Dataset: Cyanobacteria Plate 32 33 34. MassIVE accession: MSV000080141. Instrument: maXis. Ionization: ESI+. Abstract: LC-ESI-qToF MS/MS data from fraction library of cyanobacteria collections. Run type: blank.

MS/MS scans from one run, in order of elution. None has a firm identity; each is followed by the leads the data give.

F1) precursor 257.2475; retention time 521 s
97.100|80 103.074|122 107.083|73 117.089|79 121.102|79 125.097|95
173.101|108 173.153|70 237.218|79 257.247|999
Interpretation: The ion is C16H33O2+.

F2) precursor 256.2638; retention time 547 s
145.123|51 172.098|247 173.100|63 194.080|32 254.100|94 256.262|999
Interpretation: Tentative composition C16H34NO+.

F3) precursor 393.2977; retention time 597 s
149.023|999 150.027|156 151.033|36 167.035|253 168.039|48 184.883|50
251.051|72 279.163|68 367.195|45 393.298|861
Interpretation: Likely formula C22H42O4 ([M+Na]+, ion C22H42NaO4+).

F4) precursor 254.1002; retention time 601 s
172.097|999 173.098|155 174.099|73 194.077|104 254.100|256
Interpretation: Likely formula C10H17NO5 ([M+Na]+, ion C10H17NNaO5+). A better scan would help confirm this. (p = 0.71).
Chance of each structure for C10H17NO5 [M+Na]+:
  2-[acetyl(2-acetyloxyethyl)amino]ethyl acetate, CC(=O)OCCN(CCOC(C)=O)C(C)=O 28%
  CC(=O)OC1CN2CCC(O)C2C(O)C1O 5%
  (2-acetamido-3-acetyloxy-2-methylpropyl) acetate, CC(=O)NC(C)(COC(C)=O)COC(C)=O 4%
  CC(=O)OC1CCN2CC(O)C(O)C(O)C12 3%
  not listed 60%
Peak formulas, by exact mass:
  172.097: C8H14NO3+ (loss of C2H3NaO2)
  194.077: C8H13NNaO3+ (loss of C2H4O2)
  254.100: C10H17NNaO5+ precursor

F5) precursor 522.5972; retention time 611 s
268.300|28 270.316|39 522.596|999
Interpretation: Tentative composition C36H76N+. A better scan would help confirm this. (p = 0.75).
Peak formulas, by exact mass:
  268.300: C18H38N+
  270.316: C18H40N+
  522.596: C36H76N+ precursor

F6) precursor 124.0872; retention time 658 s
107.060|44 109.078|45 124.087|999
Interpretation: Likely formula C6H9N3 ([M+H]+, ion C6H10N3+).

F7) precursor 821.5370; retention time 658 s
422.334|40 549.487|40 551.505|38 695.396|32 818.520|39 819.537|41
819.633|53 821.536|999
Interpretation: Tentative composition C46H77O12+. This ion alone may not settle the call.

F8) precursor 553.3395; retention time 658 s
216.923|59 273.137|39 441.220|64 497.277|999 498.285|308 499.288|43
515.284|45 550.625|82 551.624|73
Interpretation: Losses from the precursor: C4H8 to 497.277. Ranked ion formulas (unconfirmed): C30H49O9+ (55% of fragment height).

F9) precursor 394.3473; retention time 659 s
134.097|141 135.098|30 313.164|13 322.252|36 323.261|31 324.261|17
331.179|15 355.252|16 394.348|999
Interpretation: Tentatively DODPA, CC(C)(C)CC(C)(C)c1ccc(Nc2ccc(C(C)(C)CC(C)(C)C)cc2)cc1 (C28H43N, [M+H]+). Likely class: Benzene and substituted derivatives. (p = 0.70).
Chance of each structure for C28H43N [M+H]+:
  DODPA, CC(C)(C)CC(C)(C)c1ccc(Nc2ccc(C(C)(C)CC(C)(C)C)cc2)cc1 70%
  CCCCCC(C)(C)c1ccc(Nc2ccc(C(C)(C)CCCCC)cc2)cc1 12%
  CCC(C)(C)C(C)(C)c1ccc(Nc2ccc(C(C)(C)C(C)(C)CC)cc2)cc1 4%
  not listed 14%
Peak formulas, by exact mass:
  134.097: C9H12N+
  322.252: C23H32N+ (loss of C5H12)
  323.261: C23H33N+•
  394.348: C28H44N+ precursor

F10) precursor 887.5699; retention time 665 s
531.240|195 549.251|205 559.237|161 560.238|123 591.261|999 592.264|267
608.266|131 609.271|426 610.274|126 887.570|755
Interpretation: Tentative composition C55H75N4O6+. Likely class: Tetrapyrroles and derivatives. A better scan would help confirm this. (p = 0.81).
Chance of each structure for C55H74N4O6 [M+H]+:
  Bacteriochlorophyll B, CC=C1c2cc3[nH]c4c(c3C)C(=O)C(C(=O)OC)c4c3nc(cc4[nH]c(cc(n2)C1C)c(C(C)=O)c4C)C(C)C3CCC(=O)OCC=C(C)CCCC(C)CCCC(C)CCCC(C)C 15%
  not listed 85%
Peak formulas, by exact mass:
  531.240: C33H31N4O3+
  549.251: C33H33N4O4+
  559.237: C34H31N4O4+
  560.238: C34H32N4O4+•
  591.261: C35H35N4O5+
  608.266: C35H36N4O6+•
  609.271: C35H37N4O6+
  887.570: C55H75N4O6+ precursor

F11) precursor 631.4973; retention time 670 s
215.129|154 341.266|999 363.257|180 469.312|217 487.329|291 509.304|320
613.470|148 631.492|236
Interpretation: Tentative composition C35H68NO8+. The selected precursor is its M+1 isotope peak.

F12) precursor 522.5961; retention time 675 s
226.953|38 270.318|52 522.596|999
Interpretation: Tentative composition C36H76N+. A better scan would help confirm this.

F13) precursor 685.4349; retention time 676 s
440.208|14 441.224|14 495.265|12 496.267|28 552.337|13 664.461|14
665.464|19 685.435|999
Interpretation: Tentative composition C42H63NaO4P+.

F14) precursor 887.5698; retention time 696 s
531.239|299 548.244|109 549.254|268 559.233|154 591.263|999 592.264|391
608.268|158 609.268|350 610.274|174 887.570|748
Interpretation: Tentative composition C55H75N4O6+. A better scan would help confirm this. (p = 0.76).
Chance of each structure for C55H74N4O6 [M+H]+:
  Bacteriochlorophyll B, CC=C1c2cc3[nH]c4c(c3C)C(=O)C(C(=O)OC)c4c3nc(cc4[nH]c(cc(n2)C1C)c(C(C)=O)c4C)C(C)C3CCC(=O)OCC=C(C)CCCC(C)CCCC(C)CCCC(C)C 21%
  C=Cc1c2[nH]c(c1C)C=C1NC(=C3c4[nH]c(c(C)c4C(=O)C3C(=O)OC)C=c3[nH]c(c(C=O)c3CC)=C2)C(CCC(=O)OCC=C(C)CCCC(C)CCCC(C)CCCC(C)C)C1C 4%
  C=Cc1c(=CO)c2cc3nc(c4c5nc(cc6[nH]c(cc1[nH]2)c(C)c6CC)=C(C)C5=C(O)C4C(=O)OC)C(CCC(=O)OCC=C(C)CCCC(C)CCCC(C)CCCC(C)C)C3C 3%
  not listed 72%
Peak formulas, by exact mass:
  531.239: C33H31N4O3+
  548.244: C35H34NO5+
  549.254: C35H35NO5+•
  559.233: C34H31N4O4+
  591.263: C35H35N4O5+
  609.268: C35H37N4O6+
  887.570: C55H75N4O6+ precursor

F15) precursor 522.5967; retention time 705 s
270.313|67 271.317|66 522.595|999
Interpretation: The ion is C36H76N+. A better scan would help confirm this.

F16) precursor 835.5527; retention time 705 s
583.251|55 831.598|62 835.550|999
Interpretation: Tentative composition C45H80NaO12+. This ion alone may not settle the call.

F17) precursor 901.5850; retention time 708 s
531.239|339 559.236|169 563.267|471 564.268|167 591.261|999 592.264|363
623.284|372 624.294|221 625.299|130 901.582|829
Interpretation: Tentative composition C56H77N4O6+. A better scan would help confirm this. (p = 0.73).
Chance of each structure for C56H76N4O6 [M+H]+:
  C=CC1=C(C)C2=NC1=CC1=NC(=CC3=C(C)C4=C(O)C(OC)(C(=O)OC)C(=C5NC(=C2)C(C)C5CCC(=O)OCC=C(C)CCCC(C)CCCC(C)CCCC(C)C)C4=N3)C(CC)=C1C 12%
  not listed 88%
Peak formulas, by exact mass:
  531.239: C33H31N4O3+
  559.236: C34H31N4O4+
  563.267: C34H35N4O4+
  591.261: C35H35N4O5+
  623.284: C36H39N4O6+
  624.294: C36H40N4O6+•
  625.299: C36H41N4O6+
  901.582: C56H77N4O6+ precursor

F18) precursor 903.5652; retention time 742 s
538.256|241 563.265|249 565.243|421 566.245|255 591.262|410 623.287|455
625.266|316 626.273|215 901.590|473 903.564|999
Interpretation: Tentative composition C55H75N4O7+. A better scan would help confirm this. (p = 0.73).
Chance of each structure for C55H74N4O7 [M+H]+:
  C=Cc1c(C)c2cc3nc(c4c5nc(cc6[nH]c(cc1[nH]2)c(C)c6CC)C(C)=C5C(=O)OC4(O)C(=O)OC)C(CCC(=O)OCC=C(C)CCCC(C)CCCC(C)CCCC(C)C)C3C 14%
  not listed 86%
Peak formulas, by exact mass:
  563.265: C34H35N4O4+
  565.243: C33H33N4O5+
  591.262: C35H35N4O5+
  623.287: C36H39N4O6+
  625.266: C35H37N4O7+
  626.273: C35H38N4O7+•
  903.564: C55H75N4O7+ precursor

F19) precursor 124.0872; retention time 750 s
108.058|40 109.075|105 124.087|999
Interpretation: The ion is C6H10N3+. A better scan would help confirm this.
